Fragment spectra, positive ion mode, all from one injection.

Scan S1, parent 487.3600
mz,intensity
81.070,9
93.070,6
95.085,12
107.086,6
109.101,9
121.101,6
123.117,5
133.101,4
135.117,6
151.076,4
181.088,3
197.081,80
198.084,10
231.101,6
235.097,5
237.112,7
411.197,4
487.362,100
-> Ion formula probably C25H52NaO7+. This ion alone may not settle the call. Observed at 5.6 min.

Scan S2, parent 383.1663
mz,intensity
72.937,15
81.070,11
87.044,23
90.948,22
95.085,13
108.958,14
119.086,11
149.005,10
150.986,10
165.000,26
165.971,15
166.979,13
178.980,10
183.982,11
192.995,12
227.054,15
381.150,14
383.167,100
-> Probably not a sample metabolite as such: iron adduct ion, FeC14H35N2O4S+. Observed at 5.7 min.

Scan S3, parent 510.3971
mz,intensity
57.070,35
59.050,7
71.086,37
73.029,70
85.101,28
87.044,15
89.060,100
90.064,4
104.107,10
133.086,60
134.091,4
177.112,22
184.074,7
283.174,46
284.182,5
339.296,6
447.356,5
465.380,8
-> C26H56NO8+; most likely C26H52O8 as [M+NH4]+. No structure assigned. Observed at 5.7 min.
Chance of each structure for C26H52O8 [M+NH4]+: CCCCCCCCCCCCCC(=O)OCCOCCOCCOCCOCCOCCO: 0.30; other: 0.70
Annotated peaks: m/z 465.380 C25H53O7+ loss of CH3NO; m/z 283.174 C12H27O7+; m/z 177.112 C8H17O4+; m/z 133.086 C6H13O3+; m/z 89.060 C4H9O2+; m/z 87.044 C4H7O2+; m/z 85.101 C6H13+; m/z 73.029 C3H5O2+; m/z 71.086 C5H11+; m/z 59.050 C3H7O+; m/z 57.070 C4H9+

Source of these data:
Organism: Mus musculus
Mass spectrometer: Q Exactive
Sample metadata: medium: high-fat diet; health: obstructive sleep apnea model; genotype: Ldlr knockout; treatment: intermittent hypoxia and hypercapnia; material: feces; time: age 15.5 weeks; method: RPLC positive mode Q Exactive
Dataset: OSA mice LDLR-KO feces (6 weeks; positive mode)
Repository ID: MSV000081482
